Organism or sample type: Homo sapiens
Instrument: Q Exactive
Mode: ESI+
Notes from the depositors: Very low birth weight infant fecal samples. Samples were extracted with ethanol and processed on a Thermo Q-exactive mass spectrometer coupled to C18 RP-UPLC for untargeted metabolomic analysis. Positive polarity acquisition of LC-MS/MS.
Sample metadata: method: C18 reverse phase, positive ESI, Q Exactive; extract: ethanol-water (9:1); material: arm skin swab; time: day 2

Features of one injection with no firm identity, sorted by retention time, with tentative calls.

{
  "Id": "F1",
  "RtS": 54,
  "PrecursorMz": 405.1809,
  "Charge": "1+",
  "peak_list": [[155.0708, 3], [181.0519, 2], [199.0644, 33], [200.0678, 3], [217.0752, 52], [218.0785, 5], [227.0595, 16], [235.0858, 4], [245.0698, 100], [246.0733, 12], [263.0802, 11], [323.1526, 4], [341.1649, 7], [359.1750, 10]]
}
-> Tentative formulas, best first: C16H29N4O6S+ 0.28. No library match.

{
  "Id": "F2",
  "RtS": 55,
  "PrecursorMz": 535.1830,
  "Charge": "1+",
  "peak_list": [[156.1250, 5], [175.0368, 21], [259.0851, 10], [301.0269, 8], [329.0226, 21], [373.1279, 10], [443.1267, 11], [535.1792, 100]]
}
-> Tentatively O=[N+]([O-])c1cn2c(n1)OC(COc1ccc(N3CCC(OCc4ccc(OC(F)(F)F)cc4)CC3)cc1)C2 (C25H25F3N4O6, [M+H]+). Confidence 0.63.
Annotated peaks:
535.1792 = C25H26F3N4O6+ (precursor)
373.1279 = C19H16F3N4O+
Ranked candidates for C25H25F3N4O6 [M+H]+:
O=[N+]([O-])c1cn2c(n1)OC(COc1ccc(N3CCC(OCc4ccc(OC(F)(F)F)cc4)CC3)cc1)C2 0.63
other 0.37

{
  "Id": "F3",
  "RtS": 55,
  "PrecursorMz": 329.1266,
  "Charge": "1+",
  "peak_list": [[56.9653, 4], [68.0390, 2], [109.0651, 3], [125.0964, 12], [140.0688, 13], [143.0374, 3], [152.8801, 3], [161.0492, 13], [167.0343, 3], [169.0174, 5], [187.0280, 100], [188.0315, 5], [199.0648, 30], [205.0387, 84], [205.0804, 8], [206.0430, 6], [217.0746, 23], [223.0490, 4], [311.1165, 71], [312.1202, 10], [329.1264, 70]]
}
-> Losses from the precursor: H2O to 311.1165. No confident formula. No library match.

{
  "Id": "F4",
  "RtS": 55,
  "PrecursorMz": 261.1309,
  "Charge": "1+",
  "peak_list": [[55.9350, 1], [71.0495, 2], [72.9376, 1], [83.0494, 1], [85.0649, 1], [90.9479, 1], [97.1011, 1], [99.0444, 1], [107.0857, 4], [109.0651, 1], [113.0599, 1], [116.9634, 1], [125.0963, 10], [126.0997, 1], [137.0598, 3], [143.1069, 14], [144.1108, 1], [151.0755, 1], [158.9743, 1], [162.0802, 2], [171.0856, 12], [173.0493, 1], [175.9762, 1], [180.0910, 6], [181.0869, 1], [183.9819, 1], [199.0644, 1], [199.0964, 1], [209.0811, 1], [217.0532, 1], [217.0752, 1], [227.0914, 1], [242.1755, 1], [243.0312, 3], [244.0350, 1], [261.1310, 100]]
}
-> Tentatively pentaethylene glycol, OCCOCCOCCOCCOCCO (C10H22O6, [M+Na]+). Another ion of the same compound would help confirm this. Confidence 0.67.
Annotated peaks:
261.1310 = C10H22NaO6+ (precursor)
151.0755 = C9H11O2+
143.1069 = C8H15O2+
137.0598 = C8H9O2+
113.0599 = C6H9O2+
109.0651 = C7H9O+
107.0857 = C8H11+
99.0444 = C5H7O2+
97.1011 = C7H13+
85.0649 = C5H9O+
83.0494 = C5H7O+
71.0495 = C4H7O+

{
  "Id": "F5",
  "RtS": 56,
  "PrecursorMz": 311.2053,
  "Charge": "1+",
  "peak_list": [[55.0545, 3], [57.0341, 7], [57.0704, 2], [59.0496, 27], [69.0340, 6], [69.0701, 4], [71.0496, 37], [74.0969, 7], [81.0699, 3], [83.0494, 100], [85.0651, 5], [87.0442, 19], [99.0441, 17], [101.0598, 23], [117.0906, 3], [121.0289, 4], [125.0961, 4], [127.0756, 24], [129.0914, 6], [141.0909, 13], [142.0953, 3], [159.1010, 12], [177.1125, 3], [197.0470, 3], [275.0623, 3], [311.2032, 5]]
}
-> Ion formula probably C14H31O7+. Confidence 0.64.
Annotated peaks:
311.2032 = C14H31O7+ (precursor)
159.1010 = C8H15O3+
141.0909 = C8H13O2+
129.0914 = C7H13O2+
127.0756 = C7H11O2+
101.0598 = C5H9O2+
99.0441 = C5H7O2+
87.0442 = C4H7O2+
85.0651 = C5H9O+
83.0494 = C5H7O+
71.0496 = C4H7O+
69.0340 = C4H5O+
59.0496 = C3H7O+
57.0341 = C3H5O+
Ranked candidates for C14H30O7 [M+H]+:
CC(O)COCC(CO)(COCC(C)O)COCC(C)O 0.15
other 0.85

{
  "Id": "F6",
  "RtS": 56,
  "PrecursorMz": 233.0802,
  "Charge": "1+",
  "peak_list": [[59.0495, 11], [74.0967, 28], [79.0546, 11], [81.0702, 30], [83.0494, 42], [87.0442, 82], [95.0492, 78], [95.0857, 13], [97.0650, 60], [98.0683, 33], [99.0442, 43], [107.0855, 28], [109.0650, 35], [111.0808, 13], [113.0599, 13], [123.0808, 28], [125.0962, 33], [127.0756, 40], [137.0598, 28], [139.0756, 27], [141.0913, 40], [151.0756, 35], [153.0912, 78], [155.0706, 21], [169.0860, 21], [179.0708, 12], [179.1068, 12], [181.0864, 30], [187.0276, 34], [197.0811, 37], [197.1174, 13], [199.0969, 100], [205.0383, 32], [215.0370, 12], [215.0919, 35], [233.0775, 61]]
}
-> Small ions: 155.0706 C8H11O3+, 141.0913 C8H13O2+, 127.0756 C7H11O2+, 113.0599 C6H9O2+, 111.0808 C7H11O+, 109.0650 C7H9O+, 107.0855 C8H11+, 97.0650 C6H9O+, 95.0857 C7H11+, 87.0442 C4H7O2+, 83.0494 C5H7O+, 81.0702 C6H9+, 79.0546 C6H7+, 74.0967 C4H12N+, 59.0495 C3H7O+. No confident formula. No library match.

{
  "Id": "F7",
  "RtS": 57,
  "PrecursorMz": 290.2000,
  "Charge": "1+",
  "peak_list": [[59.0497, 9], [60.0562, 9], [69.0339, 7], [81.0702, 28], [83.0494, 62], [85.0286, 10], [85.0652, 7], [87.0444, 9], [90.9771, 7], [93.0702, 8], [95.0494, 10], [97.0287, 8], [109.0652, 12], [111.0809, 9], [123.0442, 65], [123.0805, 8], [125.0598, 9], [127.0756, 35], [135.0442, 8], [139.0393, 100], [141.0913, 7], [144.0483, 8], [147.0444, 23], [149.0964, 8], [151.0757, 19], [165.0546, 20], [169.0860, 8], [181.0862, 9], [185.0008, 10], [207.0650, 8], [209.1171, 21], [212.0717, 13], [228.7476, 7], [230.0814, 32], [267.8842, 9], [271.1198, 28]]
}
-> Small ions: 111.0809 C7H11O+, 87.0444 C4H7O2+, 85.0652 C5H9O+, 85.0286 C4H5O2+, 83.0494 C5H7O+, 81.0702 C6H9+, 69.0339 C4H5O+, 59.0497 C3H7O+. No confident formula. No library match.

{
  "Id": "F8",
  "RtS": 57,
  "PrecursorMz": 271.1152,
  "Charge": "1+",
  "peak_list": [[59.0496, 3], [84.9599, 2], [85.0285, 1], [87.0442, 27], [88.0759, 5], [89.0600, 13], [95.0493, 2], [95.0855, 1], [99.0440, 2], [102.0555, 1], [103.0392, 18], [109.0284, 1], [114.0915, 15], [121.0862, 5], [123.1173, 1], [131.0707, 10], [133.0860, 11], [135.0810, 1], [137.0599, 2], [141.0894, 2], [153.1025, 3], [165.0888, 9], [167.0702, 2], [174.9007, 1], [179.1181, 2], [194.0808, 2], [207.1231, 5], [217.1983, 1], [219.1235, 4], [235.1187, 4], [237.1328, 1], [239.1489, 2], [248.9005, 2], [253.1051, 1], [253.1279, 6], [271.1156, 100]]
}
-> Likely magnesium adduct ion: MgC13H20O3Na+. Confidence 0.53.
